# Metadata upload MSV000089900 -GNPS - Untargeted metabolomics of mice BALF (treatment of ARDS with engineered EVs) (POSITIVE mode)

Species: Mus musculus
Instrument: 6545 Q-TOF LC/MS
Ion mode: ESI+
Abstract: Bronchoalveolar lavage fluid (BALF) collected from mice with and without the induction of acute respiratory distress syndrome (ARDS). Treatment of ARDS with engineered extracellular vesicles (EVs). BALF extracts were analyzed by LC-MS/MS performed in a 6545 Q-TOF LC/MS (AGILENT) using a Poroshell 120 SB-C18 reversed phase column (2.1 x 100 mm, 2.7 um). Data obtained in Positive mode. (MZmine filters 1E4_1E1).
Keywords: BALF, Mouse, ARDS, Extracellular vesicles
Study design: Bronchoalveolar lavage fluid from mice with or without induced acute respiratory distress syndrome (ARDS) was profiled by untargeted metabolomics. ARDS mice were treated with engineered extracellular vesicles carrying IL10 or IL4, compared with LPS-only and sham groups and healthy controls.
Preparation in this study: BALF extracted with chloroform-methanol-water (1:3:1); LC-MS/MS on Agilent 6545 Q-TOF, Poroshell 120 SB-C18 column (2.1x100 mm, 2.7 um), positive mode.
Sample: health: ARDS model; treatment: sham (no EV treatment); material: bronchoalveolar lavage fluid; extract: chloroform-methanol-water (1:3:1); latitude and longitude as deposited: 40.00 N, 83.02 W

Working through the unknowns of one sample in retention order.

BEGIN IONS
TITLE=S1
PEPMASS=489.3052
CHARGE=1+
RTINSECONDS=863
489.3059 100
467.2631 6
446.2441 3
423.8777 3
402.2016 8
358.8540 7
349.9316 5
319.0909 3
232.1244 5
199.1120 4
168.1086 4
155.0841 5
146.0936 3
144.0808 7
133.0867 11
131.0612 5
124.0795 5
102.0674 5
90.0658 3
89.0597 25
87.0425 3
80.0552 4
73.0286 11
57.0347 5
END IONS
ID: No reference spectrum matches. No confident formula.

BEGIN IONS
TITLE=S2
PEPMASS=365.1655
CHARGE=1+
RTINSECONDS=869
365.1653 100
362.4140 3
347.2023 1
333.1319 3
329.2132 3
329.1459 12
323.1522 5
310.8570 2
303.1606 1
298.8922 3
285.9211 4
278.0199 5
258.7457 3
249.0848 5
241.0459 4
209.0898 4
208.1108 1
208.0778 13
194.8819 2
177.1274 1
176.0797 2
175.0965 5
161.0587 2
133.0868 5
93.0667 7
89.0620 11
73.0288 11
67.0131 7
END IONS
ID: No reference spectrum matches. No confident formula.

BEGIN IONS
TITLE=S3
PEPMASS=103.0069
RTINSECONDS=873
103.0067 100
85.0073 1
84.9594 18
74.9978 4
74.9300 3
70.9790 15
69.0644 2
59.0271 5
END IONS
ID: Reads as inorganic or metal-containing ion. Confidence 0.80.

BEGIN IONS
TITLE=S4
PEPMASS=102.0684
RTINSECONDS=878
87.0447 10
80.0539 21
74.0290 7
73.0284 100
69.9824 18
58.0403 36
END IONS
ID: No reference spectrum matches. No confident formula.

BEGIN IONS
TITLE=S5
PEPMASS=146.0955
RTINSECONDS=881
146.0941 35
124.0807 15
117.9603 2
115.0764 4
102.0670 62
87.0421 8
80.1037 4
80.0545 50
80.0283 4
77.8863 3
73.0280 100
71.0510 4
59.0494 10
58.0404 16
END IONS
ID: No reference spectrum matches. No confident formula.

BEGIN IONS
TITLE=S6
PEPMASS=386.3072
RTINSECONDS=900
386.3065 100 C25H40NO2+ precursor
369.2865 2
368.0483 2
364.2158 1
364.0497 2
354.1787 2
354.1141 2
353.2199 5
331.2084 9
320.1968 4
313.6826 4
313.2166 16 C21H29O2+ (C4H11N lost)
298.1728 6
293.1786 4
291.0530 1
258.0809 1
257.1540 28 C17H21O2+ (C8H19N lost)
255.1362 1
254.1428 5
249.1819 1
239.2347 3
191.1433 25 C13H19O+ (C12H21NO lost)
177.1118 1
155.0979 5
135.0784 3
133.0979 2
121.0675 5
97.0976 2
END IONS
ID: C25H40NO2+; most likely C25H36O2 as [M+NH4]+. No structure assigned. This scan alone may not settle the call. Confidence 0.74.
Possible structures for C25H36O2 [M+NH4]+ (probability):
0.47 2,2'-Methylenebis(6-tert-butyl-4-ethylphenol), CCc1cc(Cc2cc(CC)cc(C(C)(C)C)c2O)c(O)c(C(C)(C)C)c1
0.12 COc1c(Cc2cc(C)cc(C(C)(C)C)c2OC)cc(C)cc1C(C)(C)C
0.41 other

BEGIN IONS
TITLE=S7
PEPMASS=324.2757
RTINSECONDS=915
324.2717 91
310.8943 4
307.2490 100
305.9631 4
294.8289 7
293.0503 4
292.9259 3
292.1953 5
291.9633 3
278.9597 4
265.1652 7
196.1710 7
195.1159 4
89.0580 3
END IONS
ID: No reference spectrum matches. No confident formula. Precursor loses NH3 to 307.2490.

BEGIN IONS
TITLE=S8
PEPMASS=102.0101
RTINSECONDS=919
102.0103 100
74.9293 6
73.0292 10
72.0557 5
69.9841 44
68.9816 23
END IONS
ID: Reads as inorganic or metal-containing ion. This scan alone may not settle the call. Confidence 0.78.
